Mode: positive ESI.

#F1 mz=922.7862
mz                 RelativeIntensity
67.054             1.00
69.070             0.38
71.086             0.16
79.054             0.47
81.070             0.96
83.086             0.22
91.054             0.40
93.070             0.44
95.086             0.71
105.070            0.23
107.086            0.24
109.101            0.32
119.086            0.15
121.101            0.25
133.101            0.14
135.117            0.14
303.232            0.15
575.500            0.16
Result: C59H104NO6+; most likely C59H100O6 as [M+NH4]+. No structure assigned. Retention time: 290 s.

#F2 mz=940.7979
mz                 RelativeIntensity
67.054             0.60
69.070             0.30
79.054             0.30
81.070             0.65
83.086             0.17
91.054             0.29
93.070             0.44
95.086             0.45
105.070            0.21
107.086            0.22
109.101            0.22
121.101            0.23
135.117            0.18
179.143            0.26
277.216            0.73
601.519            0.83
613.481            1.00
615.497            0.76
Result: Fragment formulas: 613.481 C39H65O5+, 601.519 C39H69O4+. Ion formula probably C59H106NO7+. Retention time: 299 s.

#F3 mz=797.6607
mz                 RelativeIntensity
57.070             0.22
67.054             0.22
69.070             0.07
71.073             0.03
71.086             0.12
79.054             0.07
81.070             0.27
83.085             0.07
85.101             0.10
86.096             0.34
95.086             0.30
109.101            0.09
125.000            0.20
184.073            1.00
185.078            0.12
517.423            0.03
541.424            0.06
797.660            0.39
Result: Fragments with one fitting formula: 109.101 C8H13+, 95.086 C7H11+, 86.096 C5H12N+, 85.101 C6H13+, 81.070 C6H9+, 71.086 C5H11+, 67.054 C5H7+, 57.070 C4H9+. No confident formula. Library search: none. Retention time: 303 s.

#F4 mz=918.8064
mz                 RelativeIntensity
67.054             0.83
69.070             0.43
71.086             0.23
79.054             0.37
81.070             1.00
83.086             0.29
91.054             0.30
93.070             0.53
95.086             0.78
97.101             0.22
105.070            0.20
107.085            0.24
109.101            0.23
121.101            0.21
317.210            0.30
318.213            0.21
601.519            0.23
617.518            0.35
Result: Fragments with one fitting formula: 95.086 C7H11+, 93.070 C7H9+, 91.054 C7H7+, 83.086 C6H11+, 81.070 C6H9+, 79.054 C6H7+, 69.070 C5H9+, 67.054 C5H7+. No confident formula. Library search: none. Retention time: 307 s.

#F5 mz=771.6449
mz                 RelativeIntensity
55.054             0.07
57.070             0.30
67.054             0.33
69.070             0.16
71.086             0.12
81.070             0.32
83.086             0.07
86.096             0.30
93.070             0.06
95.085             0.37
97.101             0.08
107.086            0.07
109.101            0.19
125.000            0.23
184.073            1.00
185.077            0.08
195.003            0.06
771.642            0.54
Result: Fragments with one fitting formula: 109.101 C8H13+, 95.085 C7H11+, 86.096 C5H12N+, 81.070 C6H9+, 71.086 C5H11+, 69.070 C5H9+, 67.054 C5H7+, 57.070 C4H9+. No confident formula. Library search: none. Retention time: 307 s.

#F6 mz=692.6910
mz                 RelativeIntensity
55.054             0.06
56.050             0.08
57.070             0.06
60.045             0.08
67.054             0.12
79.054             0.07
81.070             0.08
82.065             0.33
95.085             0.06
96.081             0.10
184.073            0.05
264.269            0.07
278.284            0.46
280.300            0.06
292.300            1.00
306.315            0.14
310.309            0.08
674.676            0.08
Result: Peaks explained: 292.300 C20H38N+, 278.284 C19H36N+. Tentatively the lipid Cer 45:1;O2 (C45H89NO3, [M+H]+). Retention time: 307 s.

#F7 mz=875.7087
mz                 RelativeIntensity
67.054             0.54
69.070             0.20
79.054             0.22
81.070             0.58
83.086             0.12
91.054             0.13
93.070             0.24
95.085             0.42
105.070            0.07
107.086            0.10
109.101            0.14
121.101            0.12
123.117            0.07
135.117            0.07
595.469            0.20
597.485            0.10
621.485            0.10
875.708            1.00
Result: Assigned ions: 81.070 C6H9+, 67.054 C5H7+. Ion formula probably C55H96NaO6+. Retention time: 327 s.

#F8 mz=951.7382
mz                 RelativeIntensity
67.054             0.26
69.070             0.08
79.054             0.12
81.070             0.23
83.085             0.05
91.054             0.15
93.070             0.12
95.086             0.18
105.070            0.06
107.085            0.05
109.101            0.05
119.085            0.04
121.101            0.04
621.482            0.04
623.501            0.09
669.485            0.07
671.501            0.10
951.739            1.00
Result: Fragments: 81.070 C6H9+, 67.054 C5H7+. Ion formula probably C61H100NaO6+. Retention time: 332 s.

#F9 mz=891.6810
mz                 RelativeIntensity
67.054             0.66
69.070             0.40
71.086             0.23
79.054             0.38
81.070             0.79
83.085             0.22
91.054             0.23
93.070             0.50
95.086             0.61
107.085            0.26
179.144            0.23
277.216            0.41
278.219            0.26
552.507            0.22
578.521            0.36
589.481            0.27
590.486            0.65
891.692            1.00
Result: Fragments with one fitting formula: 107.085 C8H11+, 95.086 C7H11+, 93.070 C7H9+, 91.054 C7H7+, 81.070 C6H9+, 79.054 C6H7+, 69.070 C5H9+, 67.054 C5H7+. No confident formula. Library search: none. Retention time: 332 s.

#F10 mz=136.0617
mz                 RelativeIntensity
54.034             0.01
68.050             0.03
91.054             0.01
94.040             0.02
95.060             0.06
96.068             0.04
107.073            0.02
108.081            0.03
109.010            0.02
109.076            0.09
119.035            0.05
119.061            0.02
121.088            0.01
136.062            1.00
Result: Losses from the precursor: NH3 to 119.035. Fragment formulas: 119.035 C5H3N4+, 94.040 C4H4N3+, 54.034 C3H4N+. The ion is C5H6N5+. Retention time: 333 s.

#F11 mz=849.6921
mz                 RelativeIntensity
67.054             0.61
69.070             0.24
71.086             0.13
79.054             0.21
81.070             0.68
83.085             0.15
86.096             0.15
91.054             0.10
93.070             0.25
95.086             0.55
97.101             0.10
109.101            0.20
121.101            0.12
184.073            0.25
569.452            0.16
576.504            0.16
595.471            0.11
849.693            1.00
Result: Fragments with one fitting formula: 109.101 C8H13+, 95.086 C7H11+, 93.070 C7H9+, 83.085 C6H11+, 81.070 C6H9+, 79.054 C6H7+, 69.070 C5H9+, 67.054 C5H7+. No confident formula. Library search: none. Retention time: 335 s.

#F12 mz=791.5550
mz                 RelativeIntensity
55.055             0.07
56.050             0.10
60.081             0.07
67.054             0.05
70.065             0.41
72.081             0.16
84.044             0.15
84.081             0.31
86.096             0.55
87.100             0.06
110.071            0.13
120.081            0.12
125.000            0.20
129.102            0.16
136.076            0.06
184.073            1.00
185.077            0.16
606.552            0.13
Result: Fragments with one fitting formula: 129.102 C6H13N2O+, 120.081 C8H10N+, 110.071 C5H8N3+, 86.096 C5H12N+, 84.081 C5H10N+, 84.044 C4H6NO+, 72.081 C4H10N+, 70.065 C4H8N+. No confident formula. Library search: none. Retention time: 347 s.

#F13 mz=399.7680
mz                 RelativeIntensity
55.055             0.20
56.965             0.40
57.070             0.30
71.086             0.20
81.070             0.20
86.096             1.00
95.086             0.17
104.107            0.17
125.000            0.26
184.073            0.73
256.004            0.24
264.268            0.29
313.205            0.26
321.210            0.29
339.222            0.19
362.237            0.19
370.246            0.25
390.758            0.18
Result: Fragments with one fitting formula: 104.107 C5H14NO+, 95.086 C7H11+, 86.096 C5H12N+, 81.070 C6H9+, 71.086 C5H11+, 57.070 C4H9+, 55.055 C4H7+. No confident formula. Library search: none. Retention time: 349 s.

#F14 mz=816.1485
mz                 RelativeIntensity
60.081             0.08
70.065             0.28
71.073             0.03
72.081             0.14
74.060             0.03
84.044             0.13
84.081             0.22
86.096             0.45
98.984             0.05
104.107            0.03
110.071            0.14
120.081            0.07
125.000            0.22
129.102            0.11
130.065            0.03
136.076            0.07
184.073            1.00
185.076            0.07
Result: Fragments with one fitting formula: 129.102 C6H13N2O+, 110.071 C5H8N3+, 86.096 C5H12N+, 84.081 C5H10N+, 84.044 C4H6NO+, 72.081 C4H10N+, 70.065 C4H8N+, 60.081 C3H10N+. No confident formula. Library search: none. Retention time: 351 s.

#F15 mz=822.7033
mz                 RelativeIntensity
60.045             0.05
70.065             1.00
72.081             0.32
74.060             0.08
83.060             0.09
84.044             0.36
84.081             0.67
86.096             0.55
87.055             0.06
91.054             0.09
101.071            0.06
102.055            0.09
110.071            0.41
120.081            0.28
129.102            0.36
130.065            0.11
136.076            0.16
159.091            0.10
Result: Fragments with one fitting formula: 129.102 C6H13N2O+, 120.081 C8H10N+, 110.071 C5H8N3+, 86.096 C5H12N+, 84.081 C5H10N+, 84.044 C4H6NO+, 72.081 C4H10N+, 70.065 C4H8N+. No confident formula. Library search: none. Retention time: 354 s.

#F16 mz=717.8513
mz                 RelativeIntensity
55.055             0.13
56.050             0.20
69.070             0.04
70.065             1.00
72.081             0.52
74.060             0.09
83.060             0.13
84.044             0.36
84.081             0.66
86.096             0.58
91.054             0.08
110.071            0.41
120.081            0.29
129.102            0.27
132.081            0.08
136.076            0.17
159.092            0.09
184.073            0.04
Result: Fragments with one fitting formula: 129.102 C6H13N2O+, 120.081 C8H10N+, 110.071 C5H8N3+, 86.096 C5H12N+, 84.081 C5H10N+, 84.044 C4H6NO+, 72.081 C4H10N+, 70.065 C4H8N+. No confident formula. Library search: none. Retention time: 356 s.

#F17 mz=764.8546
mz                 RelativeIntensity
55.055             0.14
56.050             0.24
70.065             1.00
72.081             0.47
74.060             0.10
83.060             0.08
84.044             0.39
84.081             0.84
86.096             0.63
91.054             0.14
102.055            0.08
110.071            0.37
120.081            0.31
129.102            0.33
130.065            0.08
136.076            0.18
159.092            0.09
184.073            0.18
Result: Fragments with one fitting formula: 129.102 C6H13N2O+, 120.081 C8H10N+, 110.071 C5H8N3+, 86.096 C5H12N+, 84.081 C5H10N+, 84.044 C4H6NO+, 72.081 C4H10N+, 70.065 C4H8N+. No confident formula. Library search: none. Retention time: 356 s.

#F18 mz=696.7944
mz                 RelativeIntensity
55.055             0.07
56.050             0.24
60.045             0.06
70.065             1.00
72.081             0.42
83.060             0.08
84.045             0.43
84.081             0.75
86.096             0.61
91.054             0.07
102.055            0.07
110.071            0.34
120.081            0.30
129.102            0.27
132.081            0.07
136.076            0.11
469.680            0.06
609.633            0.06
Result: Fragments with one fitting formula: 129.102 C6H13N2O+, 120.081 C8H10N+, 110.071 C5H8N3+, 86.096 C5H12N+, 84.081 C5H10N+, 84.045 C4H6NO+, 72.081 C4H10N+, 70.065 C4H8N+. No confident formula. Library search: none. Retention time: 363 s.

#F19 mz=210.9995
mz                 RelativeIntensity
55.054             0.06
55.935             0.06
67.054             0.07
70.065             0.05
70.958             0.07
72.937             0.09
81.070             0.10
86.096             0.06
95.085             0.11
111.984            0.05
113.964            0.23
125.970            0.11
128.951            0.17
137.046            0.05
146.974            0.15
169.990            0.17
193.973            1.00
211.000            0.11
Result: Losses from the precursor: NH3 to 193.973. Fragments with one fitting formula: 55.054 C4H7+. Tentative formulas, best first: C8H7N2OS2+ (score 0.20, explains 23%). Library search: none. Retention time: 364 s.

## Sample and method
Sample origin: Mus musculus
MS platform: Q Exactive
Preparation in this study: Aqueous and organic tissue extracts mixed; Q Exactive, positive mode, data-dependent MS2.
Material: oesophagus tissue
Method: Q Exactive, positive mode, ddMS2
Extract: aqueous and organic extracts mixed
Data set: Mice GIMap Oesophagus Positive
MassIVE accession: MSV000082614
